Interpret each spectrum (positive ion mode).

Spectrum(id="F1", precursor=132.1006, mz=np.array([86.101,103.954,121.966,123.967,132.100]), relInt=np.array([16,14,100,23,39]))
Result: Best ion formula, uncertain: C6H14NO2+. Much of the strong signal is not assigned to this ion. tR 7.6 min.

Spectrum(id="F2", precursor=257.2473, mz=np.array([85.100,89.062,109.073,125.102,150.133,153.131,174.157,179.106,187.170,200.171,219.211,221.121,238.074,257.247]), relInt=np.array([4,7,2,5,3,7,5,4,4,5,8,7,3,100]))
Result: C16H33O2+; most likely C16H32O2 as [M+H]+. No structure assigned. tR 7.7 min.

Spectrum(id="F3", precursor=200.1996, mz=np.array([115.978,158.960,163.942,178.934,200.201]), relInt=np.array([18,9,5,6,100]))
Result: Best ion formula, uncertain: C12H26NO+. tR 7.7 min.

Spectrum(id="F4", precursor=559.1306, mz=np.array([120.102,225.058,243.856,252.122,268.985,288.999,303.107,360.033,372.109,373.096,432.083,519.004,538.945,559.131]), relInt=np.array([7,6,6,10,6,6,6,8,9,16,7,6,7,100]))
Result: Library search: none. No confident formula. tR 7.7 min.

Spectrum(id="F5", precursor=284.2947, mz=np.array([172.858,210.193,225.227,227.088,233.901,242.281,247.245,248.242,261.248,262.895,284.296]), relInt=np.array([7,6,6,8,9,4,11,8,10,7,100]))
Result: Best ion formula, uncertain: C18H38NO+. tR 7.8 min.

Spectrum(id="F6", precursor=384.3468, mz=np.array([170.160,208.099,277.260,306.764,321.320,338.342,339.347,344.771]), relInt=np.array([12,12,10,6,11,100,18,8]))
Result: Best ion formula, uncertain: C23H46NO3+. This scan alone may not settle the call. tR 7.8 min.
Peak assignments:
338.342 C22H44NO+ (CH2O2 lost)

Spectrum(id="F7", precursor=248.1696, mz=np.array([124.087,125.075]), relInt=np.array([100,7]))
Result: Best ion formula, uncertain: C12H19N6+. What was isolated is the M+1 isotope of that ion. tR 7.8 min.

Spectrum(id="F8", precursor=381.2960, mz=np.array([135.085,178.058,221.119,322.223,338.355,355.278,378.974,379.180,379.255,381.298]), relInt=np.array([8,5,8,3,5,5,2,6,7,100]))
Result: Composition C21H42NaO4+; not identified further. Another ion of the same compound would help confirm this. tR 7.8 min.

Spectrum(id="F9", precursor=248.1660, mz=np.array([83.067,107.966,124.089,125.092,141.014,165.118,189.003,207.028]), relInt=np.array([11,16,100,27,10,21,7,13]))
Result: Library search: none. Candidate ion formulas, none certain: C12H26NO2S+ (38% of fragment height); C15H22NO2+ (27% of fragment height). tR 7.9 min.

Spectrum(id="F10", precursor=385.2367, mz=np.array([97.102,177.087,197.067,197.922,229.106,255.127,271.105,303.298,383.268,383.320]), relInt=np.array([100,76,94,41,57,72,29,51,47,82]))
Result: Best ion formula, uncertain: C22H34NaO4+. Another ion of the same compound would help confirm this. tR 8.0 min.

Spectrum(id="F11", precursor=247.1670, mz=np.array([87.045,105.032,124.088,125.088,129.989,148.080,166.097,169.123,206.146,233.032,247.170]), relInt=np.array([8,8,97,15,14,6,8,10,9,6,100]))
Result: Possibly a dimer of the ion at 124.088. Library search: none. Candidate ion formulas, none certain: C16H23O2+ (50% of fragment height). tR 8.1 min.

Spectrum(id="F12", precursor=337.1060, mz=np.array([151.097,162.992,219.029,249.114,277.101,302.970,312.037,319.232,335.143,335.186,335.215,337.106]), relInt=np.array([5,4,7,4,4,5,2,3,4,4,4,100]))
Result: Best ion formula, uncertain: C20H17O5+. tR 8.2 min.

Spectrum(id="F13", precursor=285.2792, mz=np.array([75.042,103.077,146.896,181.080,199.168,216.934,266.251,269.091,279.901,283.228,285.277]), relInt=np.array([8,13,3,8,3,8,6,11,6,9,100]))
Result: Best ion formula, uncertain: C18H37O2+. tR 8.2 min.

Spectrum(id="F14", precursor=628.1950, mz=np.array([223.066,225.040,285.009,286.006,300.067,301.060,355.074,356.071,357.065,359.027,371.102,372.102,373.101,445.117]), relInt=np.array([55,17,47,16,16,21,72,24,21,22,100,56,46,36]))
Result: Reads as siloxane background ion. tR 8.3 min.

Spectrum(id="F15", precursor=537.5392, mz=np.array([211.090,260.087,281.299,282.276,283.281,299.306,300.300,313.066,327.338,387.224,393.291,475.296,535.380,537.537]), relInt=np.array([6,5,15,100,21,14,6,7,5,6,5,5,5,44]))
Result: Composition C34H69N2O2+; not identified further. This scan alone may not settle the call. Much of the strong signal is not assigned to this ion. tR 8.3 min.

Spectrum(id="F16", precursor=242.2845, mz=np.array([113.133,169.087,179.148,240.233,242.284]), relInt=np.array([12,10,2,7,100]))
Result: Composition C16H36N+; not identified further. tR 8.3 min.

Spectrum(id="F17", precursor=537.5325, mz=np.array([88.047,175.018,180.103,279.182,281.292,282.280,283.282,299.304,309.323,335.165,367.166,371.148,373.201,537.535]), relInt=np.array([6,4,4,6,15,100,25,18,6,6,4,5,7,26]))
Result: Tentatively N-[2-(hexadecanoylamino)ethyl]hexadecanamide, CCCCCCCCCCCCCCCC(=O)NCCNC(=O)CCCCCCCCCCCCCCC or a related isomer (C34H68N2O2, [M+H]+). Likely class: Fatty Acyls. This scan alone may not settle the call. tR 8.3 min.
Peak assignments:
282.280 C18H36NO+
299.304 C18H39N2O+
309.323 C20H41N2+
537.535 precursor
Ranked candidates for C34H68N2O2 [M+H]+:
0.63 N-[2-(hexadecanoylamino)ethyl]hexadecanamide, CCCCCCCCCCCCCCCC(=O)NCCNC(=O)CCCCCCCCCCCCCCC
0.37 something else

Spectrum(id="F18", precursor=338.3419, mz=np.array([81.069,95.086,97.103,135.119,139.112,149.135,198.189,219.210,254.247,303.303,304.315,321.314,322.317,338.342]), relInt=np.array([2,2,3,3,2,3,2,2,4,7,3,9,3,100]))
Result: Probably FA 22:1 amide, C22H43NO, as [M+H]+. tR 8.5 min.

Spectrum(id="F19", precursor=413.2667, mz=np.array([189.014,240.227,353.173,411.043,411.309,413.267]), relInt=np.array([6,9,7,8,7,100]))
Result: Composition C24H38NaO4+; not identified further. This scan alone may not settle the call. tR 8.5 min.

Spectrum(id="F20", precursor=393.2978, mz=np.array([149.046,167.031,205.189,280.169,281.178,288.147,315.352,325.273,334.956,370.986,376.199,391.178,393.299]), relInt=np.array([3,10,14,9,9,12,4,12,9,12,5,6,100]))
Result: Best ion formula, uncertain: C24H41O4+. This scan alone may not settle the call. tR 8.5 min.

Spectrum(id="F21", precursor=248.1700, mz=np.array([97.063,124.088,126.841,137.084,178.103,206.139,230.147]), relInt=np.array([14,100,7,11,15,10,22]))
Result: Best ion formula, uncertain: C12H19N6+. What was isolated is the M+1 isotope of that ion. tR 8.6 min.

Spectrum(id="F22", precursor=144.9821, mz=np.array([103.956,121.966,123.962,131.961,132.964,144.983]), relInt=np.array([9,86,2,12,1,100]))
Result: Best ion formula, uncertain: C5H2N2NaS+. This scan alone may not settle the call. tR 8.7 min.

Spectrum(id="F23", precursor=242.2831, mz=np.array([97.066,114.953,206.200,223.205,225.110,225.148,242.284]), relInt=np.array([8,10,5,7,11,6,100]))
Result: Best ion formula, uncertain: C16H36N+. tR 8.7 min.

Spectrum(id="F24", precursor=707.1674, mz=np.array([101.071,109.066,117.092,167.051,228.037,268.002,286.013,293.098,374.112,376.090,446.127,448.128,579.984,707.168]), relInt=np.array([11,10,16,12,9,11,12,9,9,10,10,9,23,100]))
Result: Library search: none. No confident formula. tR 8.7 min.

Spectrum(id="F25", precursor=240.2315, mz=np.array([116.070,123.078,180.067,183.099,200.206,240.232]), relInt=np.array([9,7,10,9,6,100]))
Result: Best ion formula, uncertain: C15H30NO+. This scan alone may not settle the call. tR 8.9 min.

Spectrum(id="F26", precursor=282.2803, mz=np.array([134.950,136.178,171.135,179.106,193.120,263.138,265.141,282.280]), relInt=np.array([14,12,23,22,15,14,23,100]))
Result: Best ion formula, uncertain: C18H36NO+. This scan alone may not settle the call. Much of the strong signal is not assigned to this ion. tR 8.9 min.

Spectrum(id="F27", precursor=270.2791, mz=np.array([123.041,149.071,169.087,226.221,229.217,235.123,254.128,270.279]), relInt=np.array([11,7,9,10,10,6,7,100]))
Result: Best ion formula, uncertain: C17H36NO+. This scan alone may not settle the call. tR 8.9 min.

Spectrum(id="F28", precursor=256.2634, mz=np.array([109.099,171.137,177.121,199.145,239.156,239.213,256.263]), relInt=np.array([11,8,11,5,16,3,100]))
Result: Composition C16H34NO+; not identified further. This scan alone may not settle the call. tR 8.9 min.

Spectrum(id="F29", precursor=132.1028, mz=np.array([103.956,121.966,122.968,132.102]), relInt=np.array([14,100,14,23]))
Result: Best ion formula, uncertain: C6H14NO2+. Much of the strong signal is not assigned to this ion. tR 9.0 min.

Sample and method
Mass spectrometer: maXis
Preparation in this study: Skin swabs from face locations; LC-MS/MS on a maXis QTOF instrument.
Run type: pooled QC
Project: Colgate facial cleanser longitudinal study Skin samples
Tags: Facial cleanser, skin, temporal
MassIVE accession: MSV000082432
